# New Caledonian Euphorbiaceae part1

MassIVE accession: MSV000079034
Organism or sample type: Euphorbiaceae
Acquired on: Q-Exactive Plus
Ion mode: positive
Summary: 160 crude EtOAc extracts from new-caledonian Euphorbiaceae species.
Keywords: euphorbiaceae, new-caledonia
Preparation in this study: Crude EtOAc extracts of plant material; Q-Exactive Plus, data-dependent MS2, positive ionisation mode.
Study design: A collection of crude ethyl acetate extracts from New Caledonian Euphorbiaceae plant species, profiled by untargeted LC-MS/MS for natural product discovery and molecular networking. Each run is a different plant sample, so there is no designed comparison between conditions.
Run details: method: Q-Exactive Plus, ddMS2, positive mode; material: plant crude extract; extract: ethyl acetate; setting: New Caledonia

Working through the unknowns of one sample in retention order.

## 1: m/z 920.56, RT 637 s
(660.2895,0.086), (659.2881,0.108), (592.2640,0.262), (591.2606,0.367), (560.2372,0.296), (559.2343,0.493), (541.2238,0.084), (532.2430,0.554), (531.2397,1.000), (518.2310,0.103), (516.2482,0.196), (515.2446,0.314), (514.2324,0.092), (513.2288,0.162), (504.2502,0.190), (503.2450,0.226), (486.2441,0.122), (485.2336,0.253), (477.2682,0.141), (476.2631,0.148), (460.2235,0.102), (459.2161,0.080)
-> Likely formula C55H74N4O8 ([M+H]+, ion C55H75N4O8+). The selected precursor is its M+1 isotope peak. (p = 0.76)

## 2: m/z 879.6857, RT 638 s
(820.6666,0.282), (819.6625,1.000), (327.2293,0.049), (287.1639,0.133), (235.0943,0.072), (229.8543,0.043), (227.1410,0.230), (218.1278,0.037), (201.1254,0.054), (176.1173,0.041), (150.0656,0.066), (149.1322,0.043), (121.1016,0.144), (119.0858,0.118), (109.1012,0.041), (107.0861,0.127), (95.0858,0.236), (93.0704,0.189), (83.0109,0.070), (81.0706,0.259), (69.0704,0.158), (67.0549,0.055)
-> Fragments with one fitting formula: 119.0858 C9H11+, 107.0861 C8H11+, 95.0858 C7H11+, 93.0704 C7H9+, 81.0706 C6H9+, 69.0704 C5H9+, 67.0549 C5H7+. No confident formula. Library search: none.

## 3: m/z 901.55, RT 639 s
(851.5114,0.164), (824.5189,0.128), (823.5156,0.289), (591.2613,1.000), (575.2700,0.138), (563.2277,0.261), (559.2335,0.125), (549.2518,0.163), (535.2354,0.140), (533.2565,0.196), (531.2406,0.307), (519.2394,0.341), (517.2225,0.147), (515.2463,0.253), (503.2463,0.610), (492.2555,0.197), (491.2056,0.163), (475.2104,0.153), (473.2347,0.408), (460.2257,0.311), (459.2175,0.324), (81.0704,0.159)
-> Fragments with one fitting formula: 81.0704 C6H9+. No confident formula. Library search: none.

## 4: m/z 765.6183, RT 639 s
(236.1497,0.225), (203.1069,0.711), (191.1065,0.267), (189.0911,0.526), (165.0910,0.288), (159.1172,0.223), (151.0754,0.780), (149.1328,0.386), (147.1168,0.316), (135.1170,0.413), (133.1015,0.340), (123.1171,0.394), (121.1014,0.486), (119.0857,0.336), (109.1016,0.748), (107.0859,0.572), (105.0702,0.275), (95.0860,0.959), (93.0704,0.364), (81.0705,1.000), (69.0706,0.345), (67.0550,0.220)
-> Fragments with one fitting formula: 149.1328 C11H17+, 119.0857 C9H11+, 109.1016 C8H13+, 107.0859 C8H11+, 105.0702 C8H9+, 95.0860 C7H11+, 93.0704 C7H9+, 81.0705 C6H9+, 69.0706 C5H9+, 67.0550 C5H7+. No confident formula. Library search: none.

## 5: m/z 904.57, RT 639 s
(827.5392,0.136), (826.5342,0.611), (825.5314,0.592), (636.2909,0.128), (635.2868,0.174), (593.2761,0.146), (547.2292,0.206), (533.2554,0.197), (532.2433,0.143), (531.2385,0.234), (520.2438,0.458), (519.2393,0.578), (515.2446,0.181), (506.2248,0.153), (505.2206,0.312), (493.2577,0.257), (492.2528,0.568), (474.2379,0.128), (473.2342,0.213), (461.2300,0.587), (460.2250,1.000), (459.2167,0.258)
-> Likely formula C55H74N4O7 ([M+H]+, ion C55H75N4O7+). The selected precursor is its M+1 isotope peak. (p = 0.81)

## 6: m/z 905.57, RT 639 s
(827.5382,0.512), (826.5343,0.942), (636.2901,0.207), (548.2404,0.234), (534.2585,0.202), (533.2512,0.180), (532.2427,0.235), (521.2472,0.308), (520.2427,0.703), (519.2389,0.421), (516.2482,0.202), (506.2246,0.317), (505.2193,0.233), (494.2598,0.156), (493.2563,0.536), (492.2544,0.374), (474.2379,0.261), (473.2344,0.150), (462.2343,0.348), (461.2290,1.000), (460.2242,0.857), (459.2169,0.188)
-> Tentative composition C55H75N4O7+. The selected precursor is its M+2 isotope peak. (p = 0.54)

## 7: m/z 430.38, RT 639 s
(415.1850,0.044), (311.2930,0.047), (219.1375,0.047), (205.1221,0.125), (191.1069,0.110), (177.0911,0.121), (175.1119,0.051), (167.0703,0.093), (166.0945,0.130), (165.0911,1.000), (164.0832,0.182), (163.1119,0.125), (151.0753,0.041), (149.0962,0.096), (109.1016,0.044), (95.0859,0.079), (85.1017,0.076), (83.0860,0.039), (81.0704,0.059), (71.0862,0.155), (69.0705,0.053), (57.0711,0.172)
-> Fragments with one fitting formula: 95.0859 C7H11+, 85.1017 C6H13+, 81.0704 C6H9+, 71.0862 C5H11+, 69.0705 C5H9+. No confident formula. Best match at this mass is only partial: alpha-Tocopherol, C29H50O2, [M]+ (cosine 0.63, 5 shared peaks).

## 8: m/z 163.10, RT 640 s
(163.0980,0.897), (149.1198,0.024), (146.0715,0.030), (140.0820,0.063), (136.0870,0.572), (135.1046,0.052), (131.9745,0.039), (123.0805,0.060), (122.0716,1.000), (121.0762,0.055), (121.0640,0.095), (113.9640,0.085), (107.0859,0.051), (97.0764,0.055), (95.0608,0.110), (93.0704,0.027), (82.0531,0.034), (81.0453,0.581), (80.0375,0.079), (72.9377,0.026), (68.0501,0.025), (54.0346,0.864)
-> Fragments with one fitting formula: 107.0859 C8H11+, 95.0608 C5H7N2+, 81.0453 C4H5N2+, 54.0346 C3H4N+. No confident formula. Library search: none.
